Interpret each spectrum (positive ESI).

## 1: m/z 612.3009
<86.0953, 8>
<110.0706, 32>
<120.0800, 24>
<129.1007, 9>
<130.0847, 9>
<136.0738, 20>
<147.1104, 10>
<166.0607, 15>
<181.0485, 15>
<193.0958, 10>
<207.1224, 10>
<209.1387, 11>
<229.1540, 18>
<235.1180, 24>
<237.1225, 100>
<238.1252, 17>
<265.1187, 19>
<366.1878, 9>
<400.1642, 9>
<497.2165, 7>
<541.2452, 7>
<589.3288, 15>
Low-mass fragments fit 120.0800 C8H10N+, 110.0706 C5H8N3+, 86.0953 C5H12N+. Possible markers: 120.0800 (phenylalanine immonium), 110.0706 (histidine immonium). tR 3.4 min.

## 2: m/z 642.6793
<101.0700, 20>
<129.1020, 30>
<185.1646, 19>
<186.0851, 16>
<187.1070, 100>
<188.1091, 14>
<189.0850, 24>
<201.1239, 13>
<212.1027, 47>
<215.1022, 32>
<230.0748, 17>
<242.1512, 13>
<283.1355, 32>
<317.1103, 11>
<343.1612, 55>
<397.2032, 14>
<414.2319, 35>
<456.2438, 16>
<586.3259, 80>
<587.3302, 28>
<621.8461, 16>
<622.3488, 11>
Low-mass fragments fit 129.1020 C6H13N2O+, 101.0700 C4H9N2O+. tR 3.4 min.

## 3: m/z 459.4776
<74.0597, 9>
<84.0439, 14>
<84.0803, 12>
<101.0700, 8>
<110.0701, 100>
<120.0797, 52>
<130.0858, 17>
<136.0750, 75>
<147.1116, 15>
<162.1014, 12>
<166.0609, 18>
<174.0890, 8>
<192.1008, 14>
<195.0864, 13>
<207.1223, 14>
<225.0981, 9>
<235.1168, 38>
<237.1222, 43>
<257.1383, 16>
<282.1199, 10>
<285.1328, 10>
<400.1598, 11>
Low-mass fragments fit 162.1014 C9H12N3+, 147.1116 C6H15N2O2+, 120.0797 C8H10N+, 110.0701 C5H8N3+, 101.0700 C4H9N2O+, 84.0803 C5H10N+, 84.0439 C4H6NO+, 74.0597 C3H8NO+. Possible markers: 120.0797 (phenylalanine immonium), 110.0701 (histidine immonium). tR 3.4 min.

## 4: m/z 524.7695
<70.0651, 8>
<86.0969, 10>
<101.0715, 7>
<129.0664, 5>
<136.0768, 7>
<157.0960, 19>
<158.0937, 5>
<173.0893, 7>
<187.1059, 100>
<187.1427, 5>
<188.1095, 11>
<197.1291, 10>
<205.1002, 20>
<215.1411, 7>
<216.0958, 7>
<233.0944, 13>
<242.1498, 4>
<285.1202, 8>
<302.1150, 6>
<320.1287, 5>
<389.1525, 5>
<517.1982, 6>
Low-mass fragments fit 101.0715 C4H9N2O+, 86.0969 C5H12N+, 70.0651 C4H8N+. tR 3.5 min.

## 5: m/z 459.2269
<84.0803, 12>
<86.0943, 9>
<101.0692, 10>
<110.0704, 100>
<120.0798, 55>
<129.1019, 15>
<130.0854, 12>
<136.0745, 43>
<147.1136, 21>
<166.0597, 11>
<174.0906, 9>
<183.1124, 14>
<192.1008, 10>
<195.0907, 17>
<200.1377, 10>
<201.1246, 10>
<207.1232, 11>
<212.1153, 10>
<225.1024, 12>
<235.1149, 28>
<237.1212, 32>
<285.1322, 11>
Low-mass fragments fit 129.1019 C6H13N2O+, 120.0798 C8H10N+, 110.0704 C5H8N3+, 84.0803 C5H10N+. Possible markers: 120.0798 (phenylalanine immonium), 110.0704 (histidine immonium). tR 3.5 min.

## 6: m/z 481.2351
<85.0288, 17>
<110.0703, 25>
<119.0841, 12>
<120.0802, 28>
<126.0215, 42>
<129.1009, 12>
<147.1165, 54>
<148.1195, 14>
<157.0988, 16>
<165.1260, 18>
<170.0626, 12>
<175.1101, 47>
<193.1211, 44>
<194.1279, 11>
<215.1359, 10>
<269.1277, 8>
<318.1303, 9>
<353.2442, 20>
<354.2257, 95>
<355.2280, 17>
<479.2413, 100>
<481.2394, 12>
Low-mass fragments fit 147.1165 C11H15+, 120.0802 C8H10N+, 119.0841 C9H11+, 110.0703 C5H8N3+, 85.0288 C4H5O2+. Possible markers: 120.0802 (phenylalanine immonium), 110.0703 (histidine immonium). tR 3.5 min.

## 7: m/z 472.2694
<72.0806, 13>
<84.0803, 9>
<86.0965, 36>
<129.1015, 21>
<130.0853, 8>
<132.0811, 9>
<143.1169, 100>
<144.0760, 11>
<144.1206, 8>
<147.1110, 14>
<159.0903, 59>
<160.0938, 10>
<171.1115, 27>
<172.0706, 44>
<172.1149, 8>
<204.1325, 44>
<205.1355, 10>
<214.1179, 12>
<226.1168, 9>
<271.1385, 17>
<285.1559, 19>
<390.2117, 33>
Low-mass fragments fit 172.0706 C6H10N3O3+, 159.0903 C10H11N2+, 144.0760 C5H10N3O2+, 132.0811 C9H10N+, 86.0965 C5H12N+, 84.0803 C5H10N+, 72.0806 C4H10N+. Possible markers: 159.0903 (tryptophan immonium), 86.0965 (leucine or isoleucine immonium). tR 3.6 min.

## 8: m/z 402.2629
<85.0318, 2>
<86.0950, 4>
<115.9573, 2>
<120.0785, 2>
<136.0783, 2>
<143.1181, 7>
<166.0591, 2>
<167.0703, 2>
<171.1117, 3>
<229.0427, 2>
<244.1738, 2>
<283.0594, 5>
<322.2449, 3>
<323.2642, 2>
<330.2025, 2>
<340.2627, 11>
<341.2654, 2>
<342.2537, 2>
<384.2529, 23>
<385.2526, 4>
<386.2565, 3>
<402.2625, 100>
Tentative composition C24H36NO4+. A better scan would help confirm this. (p = 0.80). tR 3.6 min.
Peak assignments: m/z 402.2625 precursor; m/z 384.2529 C24H34NO3+ (loss of H2O); m/z 340.2627 C23H34NO+ (loss of CH2O3); m/z 167.0703 C9H11O3+
Structure candidates for C24H35NO4 [M+H]+, most likely first: Aspochalasin M, CC1=CC2C=C(C)C(C)C3C(CC(C)C)NC(=O)C23C(=O)CCC(O)C(=O)CC1 9%; Aspochalasin P, CC1=CC2C=C(C)C(C)C3C(CC(C)C)NC(=O)C23C(=O)CCC(=O)C(O)CC1 6%; Aspochalasin D, CC1=CC2C=C(C)C(C)C3C(CC(C)C)N=C(O)C23C(=O)C=CC(O)C(O)CC1 6%; other 79%

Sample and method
Organism or sample type: Acinonyx jubatus
Acquired on: maXis
Study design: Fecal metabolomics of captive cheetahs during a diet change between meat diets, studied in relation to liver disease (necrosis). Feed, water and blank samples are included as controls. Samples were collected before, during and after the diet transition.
Treatment: diet change to new meat diet
Method: C18 positive ESI maXis
Health: healthy
Material: feces
Data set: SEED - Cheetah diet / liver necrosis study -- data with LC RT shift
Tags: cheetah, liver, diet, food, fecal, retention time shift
